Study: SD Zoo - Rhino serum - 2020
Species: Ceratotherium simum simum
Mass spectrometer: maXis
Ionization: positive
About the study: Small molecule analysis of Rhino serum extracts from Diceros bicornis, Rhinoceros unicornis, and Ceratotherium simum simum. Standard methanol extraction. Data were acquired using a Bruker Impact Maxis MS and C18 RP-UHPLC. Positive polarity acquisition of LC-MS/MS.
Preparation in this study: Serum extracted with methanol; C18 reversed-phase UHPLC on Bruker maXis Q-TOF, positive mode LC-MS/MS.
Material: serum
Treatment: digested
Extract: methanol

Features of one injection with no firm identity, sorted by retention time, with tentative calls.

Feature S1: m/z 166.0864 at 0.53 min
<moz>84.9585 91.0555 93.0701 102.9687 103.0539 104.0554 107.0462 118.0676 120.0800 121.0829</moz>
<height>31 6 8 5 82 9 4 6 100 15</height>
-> Likely Phenylalanine, NC(Cc1ccccc1)C(=O)O (C9H11NO2, [M+H]+). Likely class: Carboxylic acids and derivatives.
Assigned peaks: 120.0800 = C8H10N+ phenylalanine immonium; 103.0539 = C8H7+ (loss of CH5NO2); 93.0701 = C7H9+ (loss of C2H3NO2)
Ranked candidates for C9H11NO2 [M+H]+: Phenylalanine, NC(Cc1ccccc1)C(=O)O (0.90); something else (0.10)

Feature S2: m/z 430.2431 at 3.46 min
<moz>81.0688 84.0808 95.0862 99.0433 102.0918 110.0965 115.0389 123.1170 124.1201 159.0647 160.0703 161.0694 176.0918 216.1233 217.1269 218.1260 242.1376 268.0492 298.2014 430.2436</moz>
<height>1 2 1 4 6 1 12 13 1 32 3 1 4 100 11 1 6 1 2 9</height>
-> Likely COC(=O)CCC(=O)OCCN1C(C)(C)CC(OC(=O)CCC(=O)OC)CC1(C)C (C21H35NO8, [M+H]+). Likely class: Carboxylic acids and derivatives.
Assigned peaks: 430.2436 = precursor; 242.1376 = C12H20NO4+; 216.1233 = C10H18NO4+; 159.0647 = C7H11O4+; 123.1170 = C9H15+; 115.0389 = C5H7O3+; 102.0918 = C5H12NO+; 99.0433 = C5H7O2+
Ranked candidates for C21H35NO8 [M+H]+: COC(=O)CCC(=O)OCCN1C(C)(C)CC(OC(=O)CCC(=O)OC)CC1(C)C (0.78); something else (0.22)

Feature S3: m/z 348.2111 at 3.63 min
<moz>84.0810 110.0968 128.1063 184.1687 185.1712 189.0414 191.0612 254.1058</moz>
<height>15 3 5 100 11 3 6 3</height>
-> Candidate ion formulas, none certain: C19H30N3OS+, score 0.54. If right, neutral C19H29N3OS, [M+H]+. Under C19H30N3OS+: fragments: 184.1687 C11H22NO+, 128.1063 C7H14NO+, 84.0810 C5H10N+. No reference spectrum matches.

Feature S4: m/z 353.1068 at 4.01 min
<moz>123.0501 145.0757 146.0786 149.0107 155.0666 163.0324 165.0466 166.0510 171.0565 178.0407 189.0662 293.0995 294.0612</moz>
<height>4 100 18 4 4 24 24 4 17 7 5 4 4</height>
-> Best ion formula, uncertain: C18H17N4O2S+.
Assigned peaks: 189.0662 = C10H9N2O2+; 165.0466 = C8H9N2S+; 163.0324 = C8H7N2S+; 145.0757 = C9H9N2+

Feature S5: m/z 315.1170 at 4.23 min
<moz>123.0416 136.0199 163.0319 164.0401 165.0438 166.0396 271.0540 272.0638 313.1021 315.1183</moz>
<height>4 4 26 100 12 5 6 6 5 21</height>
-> Ion C17H19N2O2S+, likely [M+H]+ of C17H18N2O2S; structure open.
Assigned peaks: 315.1183 = precursor; 164.0401 = C8H8N2S+•; 163.0319 = C8H7N2S+

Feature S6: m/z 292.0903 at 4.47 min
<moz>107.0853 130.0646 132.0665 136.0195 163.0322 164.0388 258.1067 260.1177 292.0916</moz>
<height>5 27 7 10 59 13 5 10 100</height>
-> Small ions: 130.0646 C9H8N+. Possible markers: 130.0646 (indole methylene). Candidate ion formulas, none certain: C17H14N3S+, score 0.45. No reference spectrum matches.

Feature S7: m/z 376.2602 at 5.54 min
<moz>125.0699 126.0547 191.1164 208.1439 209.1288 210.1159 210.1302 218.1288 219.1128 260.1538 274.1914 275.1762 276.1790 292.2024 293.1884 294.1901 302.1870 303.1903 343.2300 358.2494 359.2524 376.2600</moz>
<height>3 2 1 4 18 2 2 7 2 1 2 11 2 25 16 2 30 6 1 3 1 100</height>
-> Likely CC(C)(C)C(=O)Nc1cc(NC(=O)C(C)(C)C)cc(NC(=O)C(C)(C)C)c1 (C21H33N3O3, [M+H]+). Likely class: Benzene and substituted derivatives.
Assigned peaks: 376.2600 = precursor; 302.1870 = C19H26O3+•; 292.2024 = C18H28O3+•; 274.1914 = C16H24N3O+; 219.1128 = C12H15N2O2+; 218.1288 = C12H16N3O+; 208.1439 = C11H18N3O+; 191.1164 = C11H15N2O+; 126.0547 = C6H8NO2+; 125.0699 = C6H9N2O+
Ranked candidates for C21H33N3O3 [M+H]+: CC(C)(C)C(=O)Nc1cc(NC(=O)C(C)(C)C)cc(NC(=O)C(C)(C)C)c1 (0.71); something else (0.29)

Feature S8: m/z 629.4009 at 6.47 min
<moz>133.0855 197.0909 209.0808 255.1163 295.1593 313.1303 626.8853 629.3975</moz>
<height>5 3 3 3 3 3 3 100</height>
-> Best ion formula, uncertain: C35H58NaO8+. A better scan would help confirm this.

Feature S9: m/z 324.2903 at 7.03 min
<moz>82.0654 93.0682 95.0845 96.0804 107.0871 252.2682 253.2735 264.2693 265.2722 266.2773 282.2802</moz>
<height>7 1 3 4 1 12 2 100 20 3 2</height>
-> The ion is C20H38NO2+. A better scan would help confirm this.

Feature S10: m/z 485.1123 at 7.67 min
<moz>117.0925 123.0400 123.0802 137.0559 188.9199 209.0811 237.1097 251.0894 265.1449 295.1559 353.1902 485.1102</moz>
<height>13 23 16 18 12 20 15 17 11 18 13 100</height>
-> The ion is C23H21F3N2NaO3S+. This ion alone may not settle the call.
Assigned peaks: 485.1102 = precursor; 295.1559 = C19H21NO2+•; 123.0802 = C8H11O+

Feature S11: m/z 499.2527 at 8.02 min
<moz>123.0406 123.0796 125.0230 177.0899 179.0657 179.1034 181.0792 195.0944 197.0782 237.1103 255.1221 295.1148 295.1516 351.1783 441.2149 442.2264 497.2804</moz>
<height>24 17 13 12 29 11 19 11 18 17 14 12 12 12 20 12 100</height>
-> Small ions: 125.0230 C6H5O3+, 123.0796 C8H11O+. Formula: undetermined. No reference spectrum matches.

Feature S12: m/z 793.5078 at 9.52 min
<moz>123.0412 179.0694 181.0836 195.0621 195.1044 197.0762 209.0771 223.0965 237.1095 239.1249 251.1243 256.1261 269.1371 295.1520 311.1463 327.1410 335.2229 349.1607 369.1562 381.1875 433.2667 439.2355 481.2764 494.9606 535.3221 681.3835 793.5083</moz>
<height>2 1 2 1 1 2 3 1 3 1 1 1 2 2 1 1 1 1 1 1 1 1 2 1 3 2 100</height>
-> Best ion formula, uncertain: C42H74NaO12+.
Assigned peaks: 793.5083 = precursor; 535.3221 = C28H48NaO8+; 381.1875 = C18H30NaO7+; 349.1607 = C17H26NaO6+; 327.1410 = C14H24NaO7+; 311.1463 = C14H24NaO6+; 295.1520 = C16H23O5+; 269.1371 = C14H21O5+; 251.1243 = C12H20NaO4+; 239.1249 = C11H20NaO4+; 237.1095 = C11H18NaO4+; 223.0965 = C12H15O4+; 209.0771 = C9H14NaO4+; 195.0621 = C8H12NaO4+; 181.0836 = C8H14NaO3+; 179.0694 = C10H11O3+

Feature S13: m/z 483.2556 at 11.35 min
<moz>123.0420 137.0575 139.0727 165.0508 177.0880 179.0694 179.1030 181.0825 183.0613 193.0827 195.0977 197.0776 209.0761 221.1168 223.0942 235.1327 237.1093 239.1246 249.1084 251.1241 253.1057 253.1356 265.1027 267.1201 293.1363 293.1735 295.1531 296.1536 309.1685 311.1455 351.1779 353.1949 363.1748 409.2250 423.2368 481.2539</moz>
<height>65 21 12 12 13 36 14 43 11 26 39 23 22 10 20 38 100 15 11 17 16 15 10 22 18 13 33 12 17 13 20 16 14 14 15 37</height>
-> Formula: undetermined. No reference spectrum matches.

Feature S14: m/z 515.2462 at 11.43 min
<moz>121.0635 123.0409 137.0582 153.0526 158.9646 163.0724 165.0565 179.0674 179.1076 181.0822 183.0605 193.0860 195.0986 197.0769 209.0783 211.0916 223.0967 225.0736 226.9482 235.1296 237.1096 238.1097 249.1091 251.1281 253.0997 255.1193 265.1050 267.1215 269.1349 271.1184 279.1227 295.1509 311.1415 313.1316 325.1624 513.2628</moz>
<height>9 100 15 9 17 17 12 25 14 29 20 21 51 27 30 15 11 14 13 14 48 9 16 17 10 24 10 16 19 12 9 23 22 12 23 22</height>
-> Best ion formula, uncertain: C21H35N6O9+. This spectrum alone may not be enough to confirm it.
Assigned peaks: 295.1509 = C12H19N6O3+; 271.1184 = C14H15N4O2+; 269.1349 = C10H17N6O3+; 267.1215 = C14H19O5+; 255.1193 = C9H15N6O3+; 251.1281 = C15H15N4+; 249.1091 = C10H13N6O2+; 235.1296 = C10H15N6O+; 225.0736 = C9H11N3O4+•; 211.0916 = C6H15N2O6+; 209.0783 = C7H9N6O2+; 195.0986 = C7H11N6O+; 193.0860 = C11H13O3+; 183.0605 = C4H11N2O6+; 179.0674 = C6H7N6O+; 165.0565 = C12H7N+•; 163.0724 = C6H7N6+; 137.0582 = C6H7N3O+•; 121.0635 = C8H9O+

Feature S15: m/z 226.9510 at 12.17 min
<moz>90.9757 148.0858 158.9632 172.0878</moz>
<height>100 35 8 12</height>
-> Likely salt cluster ion: C3H3O6Na4+. A better scan would help confirm this.
